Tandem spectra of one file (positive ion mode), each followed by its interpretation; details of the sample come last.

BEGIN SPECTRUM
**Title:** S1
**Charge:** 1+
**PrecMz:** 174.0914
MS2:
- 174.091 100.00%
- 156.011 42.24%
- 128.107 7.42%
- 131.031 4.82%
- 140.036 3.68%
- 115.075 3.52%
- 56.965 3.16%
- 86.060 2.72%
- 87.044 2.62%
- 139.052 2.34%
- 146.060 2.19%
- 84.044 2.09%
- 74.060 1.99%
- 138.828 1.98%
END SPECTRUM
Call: No formula scored well. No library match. Elutes at 0.7 min.

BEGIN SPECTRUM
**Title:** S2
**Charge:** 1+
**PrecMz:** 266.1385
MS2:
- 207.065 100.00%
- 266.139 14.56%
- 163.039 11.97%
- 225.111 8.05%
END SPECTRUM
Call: Likely formula C14H20NO4 ([M]+, ion C14H20NO4+). Elutes at 1.2 min.
Structure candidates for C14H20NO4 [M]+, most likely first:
- 0.32 Caffeoylcholine, C[N+](C)(C)CCOC(=O)C=Cc1ccc(O)c(O)c1
- 0.68 not listed
Peak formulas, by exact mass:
- m/z 266.139 precursor
- m/z 207.065 C11H11O4+ (C3H9N lost)
- m/z 163.039 C9H7O3+

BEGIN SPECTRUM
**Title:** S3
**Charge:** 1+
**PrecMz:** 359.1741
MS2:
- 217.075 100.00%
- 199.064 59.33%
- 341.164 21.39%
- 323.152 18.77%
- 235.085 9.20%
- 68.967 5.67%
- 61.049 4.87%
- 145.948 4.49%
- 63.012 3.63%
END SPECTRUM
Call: Losses from the precursor: H2O to 341.164, 2 H2O to 323.152. No formula scored well. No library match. Elutes at 0.7 min.

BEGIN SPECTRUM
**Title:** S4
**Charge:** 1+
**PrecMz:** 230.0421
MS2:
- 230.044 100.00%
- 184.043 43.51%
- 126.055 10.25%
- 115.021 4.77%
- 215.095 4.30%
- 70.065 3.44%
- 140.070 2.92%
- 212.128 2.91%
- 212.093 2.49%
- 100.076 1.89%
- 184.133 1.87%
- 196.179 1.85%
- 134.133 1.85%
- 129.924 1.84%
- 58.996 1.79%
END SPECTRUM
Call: Ion formula probably C10H9NNaO4+. Another ion of the same compound would help confirm this. Elutes at 0.6 min.

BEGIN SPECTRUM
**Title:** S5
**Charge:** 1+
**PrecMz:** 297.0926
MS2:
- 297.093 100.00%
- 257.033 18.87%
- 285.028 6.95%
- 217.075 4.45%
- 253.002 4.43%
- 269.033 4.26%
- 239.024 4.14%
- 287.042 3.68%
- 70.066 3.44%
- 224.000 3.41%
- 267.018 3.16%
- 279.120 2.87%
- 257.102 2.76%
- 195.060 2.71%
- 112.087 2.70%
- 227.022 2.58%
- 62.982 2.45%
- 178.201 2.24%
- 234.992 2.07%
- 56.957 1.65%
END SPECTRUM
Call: Fragments with one fitting formula: 112.087 C5H10N3+, 70.066 C4H8N+. No formula scored well. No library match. Elutes at 0.8 min.

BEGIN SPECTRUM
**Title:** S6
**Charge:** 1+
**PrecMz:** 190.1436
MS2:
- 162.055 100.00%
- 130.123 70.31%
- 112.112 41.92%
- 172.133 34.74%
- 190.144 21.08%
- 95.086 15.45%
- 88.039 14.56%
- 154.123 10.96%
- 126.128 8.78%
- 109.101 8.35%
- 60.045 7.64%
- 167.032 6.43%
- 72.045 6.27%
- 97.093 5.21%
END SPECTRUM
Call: Likely formula C9H19NO3 ([M+H]+, ion C9H20NO3+). Elutes at 1.5 min.
Structure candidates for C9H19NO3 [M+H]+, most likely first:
- 0.12 CCCCCC(O)C(N)CC(=O)O (in silico)
- 0.05 CCCCC(O)CC(N)CC(=O)O (in silico)
- 0.83 not listed
Peak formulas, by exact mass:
- m/z 190.144 precursor
- m/z 172.133 C9H18NO2+ (H2O lost)
- m/z 154.123 C9H16NO+ (2 H2O lost)
- m/z 130.123 C7H16NO+ (C2H4O2 lost)
- m/z 126.128 C8H16N+ (CH2O2 + H2O lost)
- m/z 112.112 C7H14N+ (C2H6O3 lost)
- m/z 109.101 C8H13+ (CH7NO3 lost)
- m/z 95.086 C7H11+ (C2H9NO3 lost)
- m/z 88.039 C3H6NO2+
- m/z 72.045 C3H6NO+
- m/z 60.045 C2H6NO+

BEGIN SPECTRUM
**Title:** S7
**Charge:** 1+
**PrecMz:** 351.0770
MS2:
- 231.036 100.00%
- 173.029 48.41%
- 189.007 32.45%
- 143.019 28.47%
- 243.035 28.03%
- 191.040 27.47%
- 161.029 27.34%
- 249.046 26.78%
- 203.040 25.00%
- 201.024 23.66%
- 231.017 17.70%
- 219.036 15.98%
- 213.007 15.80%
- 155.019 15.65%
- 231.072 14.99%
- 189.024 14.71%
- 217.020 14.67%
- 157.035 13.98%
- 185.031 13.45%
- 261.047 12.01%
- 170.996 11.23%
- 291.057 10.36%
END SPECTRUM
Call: Losses from the precursor: C5H8O4 to 219.036, C6H10O5 to 189.024. No formula scored well. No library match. Elutes at 0.4 min.

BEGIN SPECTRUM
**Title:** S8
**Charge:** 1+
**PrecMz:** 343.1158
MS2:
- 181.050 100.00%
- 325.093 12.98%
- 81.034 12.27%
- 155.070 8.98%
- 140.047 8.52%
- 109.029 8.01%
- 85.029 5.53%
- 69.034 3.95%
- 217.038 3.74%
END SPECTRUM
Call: Fragments with one fitting formula: 155.070 C8H11O3+, 109.029 C6H5O2+, 85.029 C4H5O2+, 81.034 C5H5O+. No formula scored well. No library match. Elutes at 1.5 min.

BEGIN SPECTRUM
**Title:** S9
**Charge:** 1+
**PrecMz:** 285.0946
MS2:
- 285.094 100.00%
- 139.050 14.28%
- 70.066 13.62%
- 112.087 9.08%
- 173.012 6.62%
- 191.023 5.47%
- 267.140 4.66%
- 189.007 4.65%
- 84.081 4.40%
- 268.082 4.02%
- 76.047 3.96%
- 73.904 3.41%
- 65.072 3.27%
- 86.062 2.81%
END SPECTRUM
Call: Fragments with one fitting formula: 139.050 C6H7N2O2+, 112.087 C5H10N3+, 84.081 C5H10N+, 70.066 C4H8N+. Candidate ion formulas, none certain: C9H13N6O5+, score 0.08. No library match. Elutes at 0.5 min.

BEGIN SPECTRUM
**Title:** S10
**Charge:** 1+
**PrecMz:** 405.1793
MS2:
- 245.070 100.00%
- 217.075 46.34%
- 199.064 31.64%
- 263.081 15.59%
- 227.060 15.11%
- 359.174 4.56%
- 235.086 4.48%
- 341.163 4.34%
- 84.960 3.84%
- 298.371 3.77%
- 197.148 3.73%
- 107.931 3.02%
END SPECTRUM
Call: Candidate ion formulas, none certain: C16H29N4O6S+, score 0.10. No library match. Elutes at 0.7 min.

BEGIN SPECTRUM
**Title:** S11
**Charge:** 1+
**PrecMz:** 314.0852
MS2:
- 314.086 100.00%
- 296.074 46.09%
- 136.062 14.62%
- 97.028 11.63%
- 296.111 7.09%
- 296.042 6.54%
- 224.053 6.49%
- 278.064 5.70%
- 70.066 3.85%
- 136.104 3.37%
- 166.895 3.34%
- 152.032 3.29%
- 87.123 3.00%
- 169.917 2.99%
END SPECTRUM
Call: [M+Na]+ of C11H17NO8; a weak lead is N-Fructosyl pyroglutamate, O=C(O)C1CCC(=O)N1CC1(O)OC(CO)C(O)C1O or something close to it. Elutes at 0.4 min.
Structure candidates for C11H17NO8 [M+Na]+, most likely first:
- 0.16 N-Fructosyl pyroglutamate, O=C(O)C1CCC(=O)N1CC1(O)OC(CO)C(O)C1O
- 0.08 O=C(O)C1CCC(=O)N1CC1(O)OCC(O)C(O)C1O
- 0.05 O=C(CN1C(=O)CCC1C(=O)O)C(O)C(O)C(O)CO
- 0.71 not listed
Peak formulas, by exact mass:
- m/z 314.086 precursor
- m/z 296.074 C11H15NNaO7+ (H2O lost)
- m/z 224.053 C8H11NNaO5+ (C3H6O3 lost)
- m/z 152.032 C5H7NNaO3+
- m/z 97.028 C5H5O2+
- m/z 70.066 C4H8N+

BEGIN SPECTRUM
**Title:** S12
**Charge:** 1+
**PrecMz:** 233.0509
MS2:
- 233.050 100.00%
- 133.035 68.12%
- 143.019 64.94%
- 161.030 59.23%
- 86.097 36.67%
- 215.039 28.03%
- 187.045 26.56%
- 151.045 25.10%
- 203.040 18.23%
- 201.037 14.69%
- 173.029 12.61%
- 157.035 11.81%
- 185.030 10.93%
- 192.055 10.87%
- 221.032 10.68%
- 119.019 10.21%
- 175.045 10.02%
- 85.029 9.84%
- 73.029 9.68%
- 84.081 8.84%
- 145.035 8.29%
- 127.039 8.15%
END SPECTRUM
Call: Losses from the precursor: CH2O to 203.040, CH2O2 to 187.045, C2H4O2 to 173.029. No formula scored well. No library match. Elutes at 0.4 min.

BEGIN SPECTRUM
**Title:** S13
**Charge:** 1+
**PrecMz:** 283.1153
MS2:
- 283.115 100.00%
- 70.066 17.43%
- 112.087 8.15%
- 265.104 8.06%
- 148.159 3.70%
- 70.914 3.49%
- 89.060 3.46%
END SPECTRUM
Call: Losses from the precursor: H2O to 265.104. Candidate ion formulas, none certain: C10H15N6O4+, score 0.66. The first would be C10H14N6O4 as [M+H]+. If C10H15N6O4+: fragment formulas: 265.104 C10H13N6O3+, 112.087 C5H10N3+, 89.060 C4H9O2+, 70.066 C4H8N+. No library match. Elutes at 0.5 min.

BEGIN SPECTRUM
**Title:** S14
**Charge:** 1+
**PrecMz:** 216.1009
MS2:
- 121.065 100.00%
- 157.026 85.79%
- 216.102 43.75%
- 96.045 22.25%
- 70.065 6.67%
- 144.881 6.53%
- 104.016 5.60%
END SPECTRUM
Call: Likely formula C13H13NO2 ([M+H]+, ion C13H14NO2+). Elutes at 0.7 min.
Peak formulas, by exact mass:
- m/z 216.102 precursor
- m/z 121.065 C8H9O+ (C5H5NO lost)
- m/z 96.045 C5H6NO+
- m/z 70.065 C4H8N+

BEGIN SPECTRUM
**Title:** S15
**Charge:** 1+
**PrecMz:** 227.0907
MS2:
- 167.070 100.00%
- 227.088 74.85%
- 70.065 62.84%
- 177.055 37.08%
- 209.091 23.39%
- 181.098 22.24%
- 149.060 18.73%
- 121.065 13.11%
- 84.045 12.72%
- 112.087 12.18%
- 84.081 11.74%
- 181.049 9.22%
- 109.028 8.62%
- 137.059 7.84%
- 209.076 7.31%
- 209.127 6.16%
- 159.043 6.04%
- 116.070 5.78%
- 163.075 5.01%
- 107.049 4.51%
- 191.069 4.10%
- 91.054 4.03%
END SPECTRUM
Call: Losses from the precursor: C2H4O2 to 167.070. Fragments with one fitting formula: 121.065 C8H9O+, 116.070 C5H10NO2+, 112.087 C5H10N3+, 109.028 C6H5O2+, 84.081 C5H10N+, 84.045 C4H6NO+, 70.065 C4H8N+. No formula scored well. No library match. Elutes at 0.5 min.

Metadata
Source: Homo sapiens
Acquired on: Q Exactive
Preparation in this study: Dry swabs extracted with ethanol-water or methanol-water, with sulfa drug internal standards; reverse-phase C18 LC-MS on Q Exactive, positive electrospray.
Sample metadata: treatment: bacteriophage therapy with antibiotics; extract: ethanol-water (9:1); time: day 23; material: feces swab; method: C18 reverse phase, positive ESI, Q Exactive; clinical group: Staphylococcus aureus device infection
Project: Bacteriophage
